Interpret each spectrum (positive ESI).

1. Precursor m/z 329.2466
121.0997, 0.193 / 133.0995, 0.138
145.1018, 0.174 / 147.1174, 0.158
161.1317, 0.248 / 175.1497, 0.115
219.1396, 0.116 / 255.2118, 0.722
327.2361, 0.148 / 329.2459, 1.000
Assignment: Ion formula C22H33O2+; adduct and structure open. This scan alone may not settle the call. Retention time: 269 s.

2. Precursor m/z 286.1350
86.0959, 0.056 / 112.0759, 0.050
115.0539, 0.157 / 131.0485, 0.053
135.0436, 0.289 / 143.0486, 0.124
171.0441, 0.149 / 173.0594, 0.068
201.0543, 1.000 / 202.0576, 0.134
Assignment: Small ions: 115.0539 C9H7+, 86.0959 C5H12N+. No formula scored well. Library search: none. Retention time: 303 s.

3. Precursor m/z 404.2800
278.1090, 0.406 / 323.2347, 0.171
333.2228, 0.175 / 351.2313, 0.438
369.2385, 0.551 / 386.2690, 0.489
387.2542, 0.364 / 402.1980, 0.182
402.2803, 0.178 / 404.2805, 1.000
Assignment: Ion formula C24H38NO4+; adduct and structure open. Retention time: 226 s.

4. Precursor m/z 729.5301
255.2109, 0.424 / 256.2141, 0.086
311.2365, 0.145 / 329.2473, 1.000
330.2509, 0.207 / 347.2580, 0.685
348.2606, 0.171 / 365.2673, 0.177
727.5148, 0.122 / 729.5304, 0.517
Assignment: Tentative composition C44H73O8+. Estimated probability 0.58. Retention time: 297 s.
Peaks:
729.5304 = precursor
365.2673 = C22H37O4+
347.2580 = C22H35O3+
329.2473 = C22H33O2+
311.2365 = C22H31O+
255.2109 = C19H27+

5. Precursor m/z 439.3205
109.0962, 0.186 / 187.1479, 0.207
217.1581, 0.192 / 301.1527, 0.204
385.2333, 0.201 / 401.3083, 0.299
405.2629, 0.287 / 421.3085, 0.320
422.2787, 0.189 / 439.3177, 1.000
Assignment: Tentative composition C29H43O3+. Retention time: 260 s.

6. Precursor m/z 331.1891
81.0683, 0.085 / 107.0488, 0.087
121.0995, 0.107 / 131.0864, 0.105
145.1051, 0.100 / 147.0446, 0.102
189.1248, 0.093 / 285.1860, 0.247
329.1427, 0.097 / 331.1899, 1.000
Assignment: Small ions: 107.0488 C7H7O+. No formula scored well. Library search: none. Retention time: 229 s.

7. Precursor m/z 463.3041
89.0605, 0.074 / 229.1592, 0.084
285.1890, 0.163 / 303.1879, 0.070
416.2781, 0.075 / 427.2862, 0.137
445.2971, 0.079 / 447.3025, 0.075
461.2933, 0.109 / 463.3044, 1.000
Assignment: Tentative composition C27H43O6+. Retention time: 227 s.

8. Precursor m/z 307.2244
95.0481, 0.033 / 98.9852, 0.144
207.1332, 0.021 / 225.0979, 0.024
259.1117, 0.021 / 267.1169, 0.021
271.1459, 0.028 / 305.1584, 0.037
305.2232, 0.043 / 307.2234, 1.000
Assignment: Ion formula C17H32NaO3+; adduct and structure open. This ion alone may not settle the call. Retention time: 315 s.

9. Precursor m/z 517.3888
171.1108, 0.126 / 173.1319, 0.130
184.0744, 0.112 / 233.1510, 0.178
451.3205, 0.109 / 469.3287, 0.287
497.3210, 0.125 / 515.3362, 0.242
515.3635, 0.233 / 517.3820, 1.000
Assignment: Small ions: 173.1319 C13H17+. No formula scored well. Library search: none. Retention time: 323 s.

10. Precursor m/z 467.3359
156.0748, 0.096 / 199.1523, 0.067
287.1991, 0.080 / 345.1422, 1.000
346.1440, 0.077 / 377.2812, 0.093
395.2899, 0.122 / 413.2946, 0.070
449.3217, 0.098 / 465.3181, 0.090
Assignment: Tentative composition C27H47O6+. Much of the strong signal is not assigned to this ion. Retention time: 235 s.

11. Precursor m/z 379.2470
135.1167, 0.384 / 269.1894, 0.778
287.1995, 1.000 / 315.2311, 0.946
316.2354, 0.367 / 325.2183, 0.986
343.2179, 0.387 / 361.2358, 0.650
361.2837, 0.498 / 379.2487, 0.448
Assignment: Ion formula C22H35O5+; adduct and structure open. Retention time: 271 s.

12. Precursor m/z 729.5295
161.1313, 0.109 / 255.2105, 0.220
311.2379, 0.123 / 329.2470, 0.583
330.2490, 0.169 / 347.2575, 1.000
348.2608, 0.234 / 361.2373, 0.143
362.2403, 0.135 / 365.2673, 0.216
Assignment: Tentative composition C44H73O8+. Estimated probability 0.58. Retention time: 268 s.
Peaks:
365.2673 = C22H37O4+
361.2373 = C22H33O4+
347.2575 = C22H35O3+
329.2470 = C22H33O2+
255.2105 = C19H27+
161.1313 = C12H17+

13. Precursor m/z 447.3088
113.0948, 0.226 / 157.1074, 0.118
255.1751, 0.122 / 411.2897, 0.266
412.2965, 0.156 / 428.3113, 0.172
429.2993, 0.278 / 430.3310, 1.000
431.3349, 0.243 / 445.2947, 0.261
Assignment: Tentative composition C27H43O5+. This scan alone may not settle the call. Retention time: 225 s.

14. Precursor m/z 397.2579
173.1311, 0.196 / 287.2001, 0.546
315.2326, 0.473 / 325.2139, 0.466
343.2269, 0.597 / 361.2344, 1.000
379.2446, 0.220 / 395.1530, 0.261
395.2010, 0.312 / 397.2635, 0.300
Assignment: C22H37O6+; most likely C22H36O6 as [M+H]+. No structure assigned. Retention time: 245 s.

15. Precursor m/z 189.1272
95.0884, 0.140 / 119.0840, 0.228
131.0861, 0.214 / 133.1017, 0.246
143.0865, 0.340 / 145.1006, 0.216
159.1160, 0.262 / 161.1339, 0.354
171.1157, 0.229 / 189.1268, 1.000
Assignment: Ion formula C13H17O+; adduct and structure open. Retention time: 282 s.

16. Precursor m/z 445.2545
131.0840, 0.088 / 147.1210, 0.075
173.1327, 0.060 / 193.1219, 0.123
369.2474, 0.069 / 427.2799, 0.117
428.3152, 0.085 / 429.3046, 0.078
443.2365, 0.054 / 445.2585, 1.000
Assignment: Small ions: 173.1327 C13H17+. No formula scored well. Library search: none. Retention time: 256 s.

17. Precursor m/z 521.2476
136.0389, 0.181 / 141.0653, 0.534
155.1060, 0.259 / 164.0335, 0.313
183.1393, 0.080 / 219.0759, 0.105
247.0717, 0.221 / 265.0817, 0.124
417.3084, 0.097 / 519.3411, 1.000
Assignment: C26H37N2O9+; most likely C26H36N2O9 as [M+H]+. No structure assigned. Class: Benzene and substituted derivatives. Estimated probability 0.95. Retention time: 334 s.
Peaks:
265.0817 = C12H13N2O5+
247.0717 = C12H11N2O4+
219.0759 = C11H11N2O3+
164.0335 = C8H6NO3+
155.1060 = C9H15O2+
141.0653 = C6H9N2O2+
136.0389 = C7H6NO2+

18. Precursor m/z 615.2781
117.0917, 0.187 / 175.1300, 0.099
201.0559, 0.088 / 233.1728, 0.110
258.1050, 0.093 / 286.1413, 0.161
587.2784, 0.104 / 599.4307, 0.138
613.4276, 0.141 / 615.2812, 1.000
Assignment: Tentative composition C32H40N4NaO7+. This ion alone may not settle the call. Retention time: 303 s.

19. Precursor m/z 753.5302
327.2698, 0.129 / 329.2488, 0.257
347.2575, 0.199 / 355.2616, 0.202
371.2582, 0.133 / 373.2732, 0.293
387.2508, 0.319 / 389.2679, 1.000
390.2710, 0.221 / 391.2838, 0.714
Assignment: Tentative composition C46H73O8+. Estimated probability 0.84. Retention time: 299 s.
Peaks:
391.2838 = C24H39O4+
389.2679 = C24H37O4+
387.2508 = C24H35O4+
373.2732 = C24H37O3+
371.2582 = C24H35O3+
355.2616 = C24H35O2+
347.2575 = C22H35O3+

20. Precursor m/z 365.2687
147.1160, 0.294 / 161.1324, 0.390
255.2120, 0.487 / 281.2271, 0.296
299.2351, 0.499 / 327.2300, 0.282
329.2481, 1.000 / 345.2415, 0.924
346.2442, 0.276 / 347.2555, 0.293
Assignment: C22H37O4+; most likely C22H36O4 as [M+H]+. No structure assigned. Retention time: 268 s.

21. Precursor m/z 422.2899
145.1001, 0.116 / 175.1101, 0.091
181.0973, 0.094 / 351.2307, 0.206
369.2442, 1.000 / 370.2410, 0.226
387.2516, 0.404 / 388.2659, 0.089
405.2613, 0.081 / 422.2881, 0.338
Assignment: C24H40NO5+; most likely C24H36O5 as [M+NH4]+. No structure assigned. Retention time: 274 s.

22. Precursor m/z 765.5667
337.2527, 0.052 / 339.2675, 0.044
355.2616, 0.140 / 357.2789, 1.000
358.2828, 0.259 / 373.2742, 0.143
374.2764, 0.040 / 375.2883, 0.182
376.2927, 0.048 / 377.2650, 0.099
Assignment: Tentative composition C48H77O7+. Estimated probability 0.76. Retention time: 329 s.
Peaks:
375.2883 = C24H39O3+
373.2742 = C24H37O3+
357.2789 = C24H37O2+
355.2616 = C24H35O2+
339.2675 = C24H35O+
337.2527 = C24H33O+

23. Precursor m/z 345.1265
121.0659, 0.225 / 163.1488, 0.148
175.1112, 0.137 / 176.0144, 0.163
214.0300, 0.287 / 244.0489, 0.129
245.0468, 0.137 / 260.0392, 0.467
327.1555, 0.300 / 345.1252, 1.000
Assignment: No formula scored well. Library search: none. Retention time: 242 s.

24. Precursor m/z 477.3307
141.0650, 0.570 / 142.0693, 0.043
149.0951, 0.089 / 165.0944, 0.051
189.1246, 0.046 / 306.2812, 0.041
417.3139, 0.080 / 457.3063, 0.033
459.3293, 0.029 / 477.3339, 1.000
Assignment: Tentative composition C30H46NaO3+. This ion alone may not settle the call. Retention time: 319 s.

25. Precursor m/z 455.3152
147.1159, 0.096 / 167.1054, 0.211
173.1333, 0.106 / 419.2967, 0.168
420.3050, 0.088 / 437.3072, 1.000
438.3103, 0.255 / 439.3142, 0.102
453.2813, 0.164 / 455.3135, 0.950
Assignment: Tentative composition C29H43O4+. Retention time: 277 s.

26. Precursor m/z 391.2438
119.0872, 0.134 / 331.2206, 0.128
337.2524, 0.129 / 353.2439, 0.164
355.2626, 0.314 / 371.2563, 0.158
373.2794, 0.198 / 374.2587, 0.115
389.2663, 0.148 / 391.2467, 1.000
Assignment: No formula scored well. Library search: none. Retention time: 284 s.

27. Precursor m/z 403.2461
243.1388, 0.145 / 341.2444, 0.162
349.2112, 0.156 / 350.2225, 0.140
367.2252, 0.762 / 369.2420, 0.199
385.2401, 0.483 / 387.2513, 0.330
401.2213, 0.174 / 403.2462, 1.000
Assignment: Tentative composition C24H35O5+. Retention time: 271 s.

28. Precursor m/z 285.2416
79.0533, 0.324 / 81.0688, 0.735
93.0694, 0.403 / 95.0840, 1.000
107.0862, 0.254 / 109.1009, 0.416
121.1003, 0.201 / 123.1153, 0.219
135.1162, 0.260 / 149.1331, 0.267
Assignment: Ion formula C17H33O3+; adduct and structure open. This scan alone may not settle the call. Estimated probability 0.98. Retention time: 317 s.
Peaks:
149.1331 = C11H17+
135.1162 = C10H15+
121.1003 = C9H13+
109.1009 = C8H13+
107.0862 = C8H11+
93.0694 = C7H9+
81.0688 = C6H9+
79.0533 = C6H7+

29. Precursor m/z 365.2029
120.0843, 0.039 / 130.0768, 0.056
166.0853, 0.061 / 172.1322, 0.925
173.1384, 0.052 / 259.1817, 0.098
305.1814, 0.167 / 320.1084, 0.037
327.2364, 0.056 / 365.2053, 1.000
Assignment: Mass differences fit C2H4O2 to 305.1814. Candidate ion formulas, none certain: C14H29N4O7+ (51% of fragment height). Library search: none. Retention time: 229 s.

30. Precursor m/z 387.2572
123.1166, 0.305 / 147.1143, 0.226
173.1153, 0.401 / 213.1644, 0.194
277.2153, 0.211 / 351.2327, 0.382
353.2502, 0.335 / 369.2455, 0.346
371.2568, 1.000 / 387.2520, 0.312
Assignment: Mass differences fit H2O to 369.2455. Small ions: 123.1166 C9H15+. No formula scored well. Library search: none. Retention time: 250 s.

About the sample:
Organism or sample type: Homo sapiens
Instrument: maXis impact HD
Method: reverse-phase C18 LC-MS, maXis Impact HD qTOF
Material: stool (fecal swab)
Extract: 90% ethanol-water
Title: American Gut Phase 1 - Metabolomics
Keywords: human, stool, fecal, metabolome
Repository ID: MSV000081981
